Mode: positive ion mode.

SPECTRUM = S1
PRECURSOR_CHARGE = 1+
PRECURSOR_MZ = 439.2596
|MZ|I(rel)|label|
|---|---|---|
|439.2594|100|precursor|
|367.2594|2||
|178.1591|54|C12H20N+|
|147.0441|5|C9H7O2+|
|121.0648|3|C8H9O+|
|114.0550|23|C5H8NO2+|
ID: Ion formula probably C26H35N2O4+. Estimated probability 0.73. RT 3.4 min.

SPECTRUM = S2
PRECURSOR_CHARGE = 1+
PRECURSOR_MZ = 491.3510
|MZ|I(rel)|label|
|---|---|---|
|491.3494|14|precursor|
|447.3576|13|C27H47N2O3+ (loss of CO2)|
|377.2801|4|C22H37N2O3+|
|348.2535|100|C21H34NO3+|
|304.2628|31|C20H34NO+|
|262.2162|5|C17H28NO+|
|234.1853|17|C15H24NO+|
|233.1776|5||
|204.1383|8|C13H18NO+|
|144.1019|14|C7H14NO2+|
|116.1070|7|C6H14NO+|
|98.0965|6|C6H12N+|
|88.0394|35|C3H6NO2+|
ID: Ion formula probably C28H47N2O5+. Estimated probability 0.81. RT 3.3 min.

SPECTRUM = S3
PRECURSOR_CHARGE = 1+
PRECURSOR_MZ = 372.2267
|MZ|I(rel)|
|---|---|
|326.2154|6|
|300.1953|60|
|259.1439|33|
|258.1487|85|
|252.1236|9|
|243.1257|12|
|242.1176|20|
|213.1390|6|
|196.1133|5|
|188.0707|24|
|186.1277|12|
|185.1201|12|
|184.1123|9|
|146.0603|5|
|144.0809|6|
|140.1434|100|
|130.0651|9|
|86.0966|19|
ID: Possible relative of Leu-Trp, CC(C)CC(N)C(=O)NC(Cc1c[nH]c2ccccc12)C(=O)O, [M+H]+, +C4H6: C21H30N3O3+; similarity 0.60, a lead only. Tentative formulas, best first: C21H30N3O3+ 0.55. Top candidate: [M+H]+ of C21H29N3O3. Assuming C21H30N3O3+: main product ions: 300.1953 C19H26NO2+, 259.1439 C15H19N2O2+, 258.1487 C16H20NO2+, 242.1176 C15H16NO2+, 213.1390 C14H17N2+, 196.1133 C14H14N+, 188.0707 C11H10NO2+, 186.1277 C13H16N+, 184.1123 C13H14N+, 146.0603 C9H8NO+, 144.0809 C10H10N+, 140.1434 C9H18N+, 130.0651 C9H8N+, 86.0966 C5H12N+. RT 3.3 min.

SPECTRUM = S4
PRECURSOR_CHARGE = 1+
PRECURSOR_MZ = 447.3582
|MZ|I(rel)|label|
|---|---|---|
|447.3583|57|precursor|
|304.2631|100|C20H34NO+|
|234.1853|12|C15H24NO+|
|144.1020|10|C7H14NO2+|
|116.1070|5|C6H14NO+|
|98.0965|5|C6H12N+|
|88.0394|32|C3H6NO2+|
ID: Ion formula probably C27H47N2O3+. Estimated probability 0.83. RT 3.3 min.

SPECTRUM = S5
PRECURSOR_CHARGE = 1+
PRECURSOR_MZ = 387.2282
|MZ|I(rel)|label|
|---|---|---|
|387.2291|100|precursor|
|369.2749|1||
|341.2434|1||
|295.2455|2||
|285.2172|1||
|273.1598|3|C16H21N2O2+|
|253.1193|1|C12H17N2O4+|
|241.1549|2|C12H21N2O3+|
|239.1755|12|C13H23N2O2+|
|186.1490|18|C10H20NO2+|
|140.1435|6|C9H18N+|
|131.0490|3|C9H7O+|
|130.0865|1|C6H12NO2+|
|128.0705|5|C6H10NO2+|
|125.1074|1|C7H13N2+|
|107.0492|2|C7H7O+|
|103.0543|3|C8H7+|
|86.0967|4|C5H12N+|
|79.0544|1|C6H7+|
ID: Ion formula probably C22H31N2O4+. Estimated probability 0.75. RT 3.2 min.
Possible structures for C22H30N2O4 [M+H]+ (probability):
- O=C(C=Cc1ccccc1)OCC(C(=O)NC1CCCCC1)N1CCOCC1 12%
- something else 88%

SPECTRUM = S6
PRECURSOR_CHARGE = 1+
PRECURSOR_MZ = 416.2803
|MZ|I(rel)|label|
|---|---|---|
|416.2799|68|precursor|
|344.2223|100|C21H30NO3+ (loss of C4H8O)|
|318.1697|75|C18H24NO4+ (loss of C7H14)|
|302.1747|8|C18H24NO3+|
|300.1588|27|C18H22NO3+|
|180.1746|10|C12H22N+|
|178.1590|6|C12H20N+|
|165.0547|6|C9H9O3+|
|154.1226|6|C9H16NO+|
|136.1121|17|C9H14N+|
|123.0440|5|C7H7O2+|
ID: Ion formula probably C25H38NO4+. Likely class: Carboxylic acids and derivatives. Estimated probability 0.88. RT 3.3 min.

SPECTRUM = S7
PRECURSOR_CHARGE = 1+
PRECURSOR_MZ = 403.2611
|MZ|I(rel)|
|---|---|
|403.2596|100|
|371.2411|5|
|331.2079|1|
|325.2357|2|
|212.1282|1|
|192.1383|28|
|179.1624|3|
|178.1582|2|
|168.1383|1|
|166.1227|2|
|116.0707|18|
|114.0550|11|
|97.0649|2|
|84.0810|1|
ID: By mass alone: 116.0707 C5H10NO2+, 114.0550 C5H8NO2+. RT 3.3 min.

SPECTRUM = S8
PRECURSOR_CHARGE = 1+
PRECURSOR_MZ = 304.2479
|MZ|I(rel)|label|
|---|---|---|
|144.1019|100|C7H14NO2+|
|116.1070|17|C6H14NO+|
|98.0965|14|C6H12N+|
|88.0394|99|C3H6NO2+|
ID: Ion formula probably C16H34NO4+. Estimated probability 0.62. RT 3.3 min.

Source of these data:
Species: Amycolatopsis
MS platform: Q-Exactive
Study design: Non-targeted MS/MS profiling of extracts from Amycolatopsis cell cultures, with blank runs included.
Preparation in this study: Cell culture extracts analysed by LC-MS/MS on a Q-Exactive instrument.
Material: cell culture extract
Method: Q-Exactive LC-MS/MS
Project: Amycolatopsis Extracts
Keywords: Amycolatopsis, LC-MS/MS, extracts
Accession: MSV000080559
